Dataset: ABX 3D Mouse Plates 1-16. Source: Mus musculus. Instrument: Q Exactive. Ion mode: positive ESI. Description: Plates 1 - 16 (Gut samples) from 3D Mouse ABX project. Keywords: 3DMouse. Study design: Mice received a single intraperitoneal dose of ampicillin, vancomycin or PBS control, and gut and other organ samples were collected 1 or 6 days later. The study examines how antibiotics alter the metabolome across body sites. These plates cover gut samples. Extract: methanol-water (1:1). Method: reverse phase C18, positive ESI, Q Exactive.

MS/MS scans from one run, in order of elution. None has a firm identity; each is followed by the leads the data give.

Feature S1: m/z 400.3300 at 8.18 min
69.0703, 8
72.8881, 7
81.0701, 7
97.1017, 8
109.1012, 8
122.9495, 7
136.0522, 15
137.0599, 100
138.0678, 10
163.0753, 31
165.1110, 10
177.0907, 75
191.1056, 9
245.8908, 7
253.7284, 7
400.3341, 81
Small ions: 109.1012 C8H13+, 97.1017 C7H13+, 81.0701 C6H9+, 69.0703 C5H9+. Formula: undetermined. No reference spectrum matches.

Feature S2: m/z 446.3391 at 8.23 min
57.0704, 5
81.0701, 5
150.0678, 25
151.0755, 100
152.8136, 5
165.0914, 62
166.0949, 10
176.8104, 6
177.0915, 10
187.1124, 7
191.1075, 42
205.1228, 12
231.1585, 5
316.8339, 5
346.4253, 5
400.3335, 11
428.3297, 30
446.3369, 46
Neutral losses: H2O to 428.3297, CH2O2 to 400.3335. Tentative formulas, best first: C24H49NO4P+ 0.55; C26H44N3O3+ 0.41. Top candidate: [M+H]+ of C24H48NO4P. Under C24H49NO4P+: main product ions: 428.3297 C24H47NO3P+, 187.1124 C13H15O+, 81.0701 C6H9+, 57.0704 C4H9+. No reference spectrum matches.

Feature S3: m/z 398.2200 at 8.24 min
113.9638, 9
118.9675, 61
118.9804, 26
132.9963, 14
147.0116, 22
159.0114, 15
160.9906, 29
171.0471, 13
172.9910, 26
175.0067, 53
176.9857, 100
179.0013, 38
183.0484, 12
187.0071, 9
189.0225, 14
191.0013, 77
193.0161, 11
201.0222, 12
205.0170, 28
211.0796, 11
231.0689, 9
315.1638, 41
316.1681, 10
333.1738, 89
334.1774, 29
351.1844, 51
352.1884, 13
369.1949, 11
Tentative formulas, best first: C17H36NO7S+ 0.13. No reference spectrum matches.

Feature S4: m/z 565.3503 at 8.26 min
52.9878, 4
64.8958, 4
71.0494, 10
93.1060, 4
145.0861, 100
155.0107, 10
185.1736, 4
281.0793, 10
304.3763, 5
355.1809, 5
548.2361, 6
Tentative composition C28H54O9P+.
Assigned peaks: 71.0494 = C4H7O+; 145.0861 = C7H13O3+; 155.0107 = C3H8O5P+; 281.0793 = C10H18O7P+

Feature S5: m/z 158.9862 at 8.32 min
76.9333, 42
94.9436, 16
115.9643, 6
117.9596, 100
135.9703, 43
Reads as inorganic or metal-containing ion. Confidence 0.80.

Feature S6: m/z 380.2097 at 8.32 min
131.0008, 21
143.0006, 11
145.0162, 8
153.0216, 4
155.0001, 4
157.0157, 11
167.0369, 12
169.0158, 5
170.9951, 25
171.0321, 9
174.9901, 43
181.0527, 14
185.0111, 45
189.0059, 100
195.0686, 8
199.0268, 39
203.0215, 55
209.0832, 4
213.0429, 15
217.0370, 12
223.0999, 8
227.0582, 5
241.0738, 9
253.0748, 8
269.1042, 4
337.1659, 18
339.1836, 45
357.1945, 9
Reads as metal adduct ion. Confidence 0.87.

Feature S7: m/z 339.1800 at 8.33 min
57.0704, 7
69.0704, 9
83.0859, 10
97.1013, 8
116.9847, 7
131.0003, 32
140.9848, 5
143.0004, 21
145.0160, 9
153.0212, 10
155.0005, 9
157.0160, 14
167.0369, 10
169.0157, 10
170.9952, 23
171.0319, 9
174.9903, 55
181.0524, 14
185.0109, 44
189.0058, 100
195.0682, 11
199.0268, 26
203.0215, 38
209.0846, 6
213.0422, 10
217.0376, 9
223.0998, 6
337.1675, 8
Reads as metal adduct ion. Confidence 0.66.

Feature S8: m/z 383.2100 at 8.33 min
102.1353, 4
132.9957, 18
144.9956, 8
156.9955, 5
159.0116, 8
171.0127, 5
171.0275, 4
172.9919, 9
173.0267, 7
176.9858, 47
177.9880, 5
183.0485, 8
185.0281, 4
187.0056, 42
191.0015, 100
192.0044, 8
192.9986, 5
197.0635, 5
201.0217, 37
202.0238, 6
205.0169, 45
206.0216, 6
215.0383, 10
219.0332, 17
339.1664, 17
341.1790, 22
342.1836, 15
Tentative formulas, best first: C17H35O7S+ 0.17. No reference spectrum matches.

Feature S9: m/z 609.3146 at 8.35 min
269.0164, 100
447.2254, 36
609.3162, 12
Tentative formulas, best first: C32H46N2NaO8+ 0.34. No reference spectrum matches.

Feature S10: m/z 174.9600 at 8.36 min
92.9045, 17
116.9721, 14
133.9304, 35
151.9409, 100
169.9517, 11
Reads as inorganic or metal-containing ion. Confidence 0.80.

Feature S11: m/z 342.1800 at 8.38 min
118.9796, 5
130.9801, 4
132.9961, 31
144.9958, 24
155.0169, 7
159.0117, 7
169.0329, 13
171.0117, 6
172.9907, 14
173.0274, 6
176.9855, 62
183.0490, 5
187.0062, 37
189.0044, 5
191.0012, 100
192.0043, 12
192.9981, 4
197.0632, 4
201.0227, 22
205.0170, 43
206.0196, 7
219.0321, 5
Reads as calcium adduct ion (CaC13H31N2O4Na+). Confidence 0.51.

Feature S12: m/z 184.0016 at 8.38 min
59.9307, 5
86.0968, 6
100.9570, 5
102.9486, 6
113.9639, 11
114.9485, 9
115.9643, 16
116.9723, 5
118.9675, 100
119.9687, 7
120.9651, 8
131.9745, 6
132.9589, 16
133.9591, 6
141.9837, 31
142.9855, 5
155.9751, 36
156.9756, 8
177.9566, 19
Reads as inorganic or metal-containing ion. Confidence 0.80.

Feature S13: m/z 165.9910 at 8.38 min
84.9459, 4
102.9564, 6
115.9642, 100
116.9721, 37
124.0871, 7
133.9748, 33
Reads as inorganic or metal-containing ion. Confidence 0.80.

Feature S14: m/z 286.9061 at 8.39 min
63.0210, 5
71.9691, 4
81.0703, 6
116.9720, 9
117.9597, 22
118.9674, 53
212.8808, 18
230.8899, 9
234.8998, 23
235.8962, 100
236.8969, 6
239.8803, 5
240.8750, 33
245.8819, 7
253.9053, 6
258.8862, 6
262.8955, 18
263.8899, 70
Reads as inorganic or metal-containing ion. Confidence 0.80.

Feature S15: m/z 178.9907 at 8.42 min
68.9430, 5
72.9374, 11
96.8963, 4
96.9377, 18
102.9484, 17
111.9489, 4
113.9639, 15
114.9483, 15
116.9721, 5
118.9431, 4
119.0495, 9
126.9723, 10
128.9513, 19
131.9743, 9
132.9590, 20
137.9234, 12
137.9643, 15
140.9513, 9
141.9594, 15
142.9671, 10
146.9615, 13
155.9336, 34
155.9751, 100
Reads as inorganic or metal-containing ion. Confidence 0.80.

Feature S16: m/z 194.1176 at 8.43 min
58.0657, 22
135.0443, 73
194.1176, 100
Tentatively (4-carboxyphenyl)methyl-trimethylazanium, C[N+](C)(C)Cc1ccc(C(=O)O)cc1 (C11H16NO2, [M]+). Confidence 0.57.
Assigned peaks: 58.0657 = C3H8N+; 135.0443 = C8H7O2+; 194.1176 = C11H16NO2+ (precursor)
Ranked candidates for C11H16NO2 [M]+: (4-carboxyphenyl)methyl-trimethylazanium, C[N+](C)(C)Cc1ccc(C(=O)O)cc1 (0.57); (3-carboxyphenyl)methyl-trimethylazanium, C[N+](C)(C)Cc1cccc(C(=O)O)c1 (0.06); none of these (0.37)

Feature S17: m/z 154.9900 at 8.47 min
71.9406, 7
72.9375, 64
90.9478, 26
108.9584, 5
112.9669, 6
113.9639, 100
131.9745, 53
Reads as inorganic or metal-containing ion. Confidence 0.80.

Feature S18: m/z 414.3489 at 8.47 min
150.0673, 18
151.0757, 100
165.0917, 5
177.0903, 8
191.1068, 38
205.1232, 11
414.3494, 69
Small ions: 165.0917 C10H13O2+. Tentative formulas, best first: C24H49NO2P+ 0.12. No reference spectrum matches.

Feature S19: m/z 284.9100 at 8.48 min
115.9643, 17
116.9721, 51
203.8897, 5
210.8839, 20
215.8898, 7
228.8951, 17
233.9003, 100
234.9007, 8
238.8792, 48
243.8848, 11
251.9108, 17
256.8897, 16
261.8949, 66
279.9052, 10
Reads as inorganic or metal-containing ion. Confidence 0.80.
